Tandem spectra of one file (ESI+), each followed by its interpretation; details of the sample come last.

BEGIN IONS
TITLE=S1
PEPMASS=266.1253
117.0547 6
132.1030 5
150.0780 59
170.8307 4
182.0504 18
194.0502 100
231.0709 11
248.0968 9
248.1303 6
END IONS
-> The ion is C11H16N5O3+. A better scan would help confirm this. Elutes at 8.7 min.

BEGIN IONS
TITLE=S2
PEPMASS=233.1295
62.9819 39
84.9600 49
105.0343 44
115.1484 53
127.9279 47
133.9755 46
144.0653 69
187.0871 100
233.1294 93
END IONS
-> Tentative composition C13H17N2O2+. A better scan would help confirm this. Elutes at 8.7 min.

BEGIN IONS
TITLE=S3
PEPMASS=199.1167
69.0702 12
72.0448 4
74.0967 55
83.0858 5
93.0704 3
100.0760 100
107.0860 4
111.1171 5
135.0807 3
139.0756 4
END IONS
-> Low-mass fragments fit 111.1171 C8H15+, 100.0760 C5H10NO+, 83.0858 C6H11+, 74.0967 C4H12N+, 69.0702 C5H9+. Elutes at 8.6 min.

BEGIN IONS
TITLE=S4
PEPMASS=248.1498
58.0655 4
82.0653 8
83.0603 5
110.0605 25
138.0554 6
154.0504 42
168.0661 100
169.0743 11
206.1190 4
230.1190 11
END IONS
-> Low-mass fragments fit 83.0603 C4H7N2+, 82.0653 C5H8N+. Elutes at 9.0 min.

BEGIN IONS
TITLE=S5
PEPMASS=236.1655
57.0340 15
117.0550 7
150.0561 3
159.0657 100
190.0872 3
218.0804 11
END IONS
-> Low-mass fragments fit 57.0340 C3H5O+. Elutes at 9.0 min.

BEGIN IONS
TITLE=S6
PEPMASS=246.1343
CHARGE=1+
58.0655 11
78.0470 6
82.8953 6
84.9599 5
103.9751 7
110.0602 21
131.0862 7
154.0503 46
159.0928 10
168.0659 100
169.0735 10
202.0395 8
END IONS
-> Low-mass fragments fit 110.0602 C6H8NO+, 58.0655 C3H8N+. Elutes at 8.9 min.

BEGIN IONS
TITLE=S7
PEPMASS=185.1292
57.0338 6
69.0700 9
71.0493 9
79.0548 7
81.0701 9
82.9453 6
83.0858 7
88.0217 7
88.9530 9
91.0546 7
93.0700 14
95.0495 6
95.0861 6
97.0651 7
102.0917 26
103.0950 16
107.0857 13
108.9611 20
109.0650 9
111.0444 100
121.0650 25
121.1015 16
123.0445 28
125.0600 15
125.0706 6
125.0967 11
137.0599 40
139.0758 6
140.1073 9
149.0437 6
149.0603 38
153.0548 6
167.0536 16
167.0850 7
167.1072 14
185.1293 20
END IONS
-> Tentative composition C9H17N2O2+. (p = 0.89). Elutes at 8.6 min.
Assigned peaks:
  185.1293: precursor
  140.1073: C8H14NO+
  139.0758: C8H11O2+
  125.0967: C8H13O+
  125.0706: C6H9N2O+
  125.0600: C7H9O2+
  121.0650: C8H9O+
  111.0444: C6H7O2+
  109.0650: C7H9O+
  107.0857: C8H11+
  102.0917: C5H12NO+
  97.0651: C6H9O+
  95.0861: C7H11+
  95.0495: C6H7O+
  93.0700: C7H9+
  91.0546: C7H7+
  83.0858: C6H11+
  81.0701: C6H9+
  79.0548: C6H7+
  71.0493: C4H7O+
  69.0700: C5H9+
  57.0338: C3H5O+

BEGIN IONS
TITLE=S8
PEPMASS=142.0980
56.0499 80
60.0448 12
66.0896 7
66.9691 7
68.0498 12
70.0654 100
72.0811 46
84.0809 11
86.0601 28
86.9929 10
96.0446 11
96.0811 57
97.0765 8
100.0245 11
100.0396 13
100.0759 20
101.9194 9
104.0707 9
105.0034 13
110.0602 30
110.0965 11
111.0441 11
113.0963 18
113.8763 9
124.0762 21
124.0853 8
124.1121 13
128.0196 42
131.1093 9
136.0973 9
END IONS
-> Ion C6H12N3O+, likely [M+H]+ of C6H11N3O; structure open. (p = 0.76). Elutes at 8.7 min.
Assigned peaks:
  100.0759: C5H10NO+
  97.0765: C5H9N2+
  96.0446: C5H6NO+
  86.0601: C4H8NO+
  84.0809: C5H10N+
  72.0811: C4H10N+
  70.0654: C4H8N+
  68.0498: C4H6N+
  60.0448: C2H6NO+
  56.0499: C3H6N+

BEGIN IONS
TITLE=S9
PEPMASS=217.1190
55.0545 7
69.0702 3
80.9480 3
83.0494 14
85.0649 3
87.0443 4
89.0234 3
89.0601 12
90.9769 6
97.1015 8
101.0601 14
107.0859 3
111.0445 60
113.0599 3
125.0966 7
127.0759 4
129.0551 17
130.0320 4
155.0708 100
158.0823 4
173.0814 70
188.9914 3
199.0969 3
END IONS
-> Low-mass fragments fit 173.0814 C8H13O4+, 155.0708 C8H11O3+, 129.0551 C6H9O3+, 125.0966 C8H13O+, 111.0445 C6H7O2+, 101.0601 C5H9O2+, 97.1015 C7H13+, 89.0601 C4H9O2+, 83.0494 C5H7O+, 55.0545 C4H7+. Elutes at 8.9 min.

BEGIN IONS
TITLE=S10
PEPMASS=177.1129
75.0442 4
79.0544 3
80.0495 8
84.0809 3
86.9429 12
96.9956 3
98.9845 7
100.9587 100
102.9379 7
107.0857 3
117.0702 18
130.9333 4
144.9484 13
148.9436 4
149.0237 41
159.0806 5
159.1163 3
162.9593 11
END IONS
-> Low-mass fragments fit 80.0495 C5H6N+. Elutes at 8.8 min.

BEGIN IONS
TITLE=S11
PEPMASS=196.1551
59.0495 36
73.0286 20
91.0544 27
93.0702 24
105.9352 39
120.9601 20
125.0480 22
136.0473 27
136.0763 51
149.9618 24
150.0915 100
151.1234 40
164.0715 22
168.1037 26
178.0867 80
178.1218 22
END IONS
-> Low-mass fragments fit 151.1234 C9H15N2+. Elutes at 8.8 min.

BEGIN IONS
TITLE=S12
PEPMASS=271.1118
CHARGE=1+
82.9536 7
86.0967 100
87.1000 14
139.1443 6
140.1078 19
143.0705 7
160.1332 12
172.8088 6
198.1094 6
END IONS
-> Tentative composition C12H19N2O3S+. (p = 0.62). Elutes at 8.7 min.
Assigned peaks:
  143.0705: C7H11O3+
  140.1078: C8H14NO+
  86.0967: C5H12N+

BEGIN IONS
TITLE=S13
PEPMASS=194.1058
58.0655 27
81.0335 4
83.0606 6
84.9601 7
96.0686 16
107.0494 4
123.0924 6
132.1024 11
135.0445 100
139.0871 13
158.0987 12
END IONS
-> Low-mass fragments fit 139.0871 C7H11N2O+, 123.0924 C7H11N2+, 83.0606 C4H7N2+, 58.0655 C3H8N+. Elutes at 8.8 min.

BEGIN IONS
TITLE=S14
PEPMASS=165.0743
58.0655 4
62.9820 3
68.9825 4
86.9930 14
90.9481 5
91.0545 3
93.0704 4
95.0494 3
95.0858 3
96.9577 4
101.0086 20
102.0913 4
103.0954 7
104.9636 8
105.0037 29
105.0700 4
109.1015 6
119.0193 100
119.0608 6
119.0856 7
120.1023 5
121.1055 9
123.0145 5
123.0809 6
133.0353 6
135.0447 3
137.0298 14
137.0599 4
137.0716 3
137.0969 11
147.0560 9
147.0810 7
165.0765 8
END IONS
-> Low-mass fragments fit 119.0856 C9H11+. Elutes at 8.8 min.

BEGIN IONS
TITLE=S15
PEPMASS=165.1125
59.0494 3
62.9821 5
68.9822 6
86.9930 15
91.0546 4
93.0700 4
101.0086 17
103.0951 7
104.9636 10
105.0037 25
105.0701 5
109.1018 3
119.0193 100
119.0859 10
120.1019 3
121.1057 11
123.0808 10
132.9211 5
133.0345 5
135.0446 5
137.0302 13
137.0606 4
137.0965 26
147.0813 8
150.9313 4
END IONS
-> Tentative composition C7H17O4+. This spectrum alone may not be enough to confirm it. Some main peaks are unassigned, so the spectrum may be mixed. Elutes at 8.9 min.

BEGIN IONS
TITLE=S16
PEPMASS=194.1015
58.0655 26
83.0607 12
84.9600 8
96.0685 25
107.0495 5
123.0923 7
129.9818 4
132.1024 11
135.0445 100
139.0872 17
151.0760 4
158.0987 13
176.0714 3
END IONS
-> Low-mass fragments fit 132.1024 C6H14NO2+, 83.0607 C4H7N2+, 58.0655 C3H8N+. Elutes at 9.0 min.

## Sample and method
Mass spectrometer: Q Exactive
Preparation in this study: Wastewater effluent samples, LC-HRMS/MS on Q Exactive, positive ionisation mode.
Material: wastewater effluent
Method: positive mode LC-MS/MS Q Exactive
Dataset: Retrospective Non-target Analysis to Support Regulatory Water Monitoring of Swiss Wastewater
Accession: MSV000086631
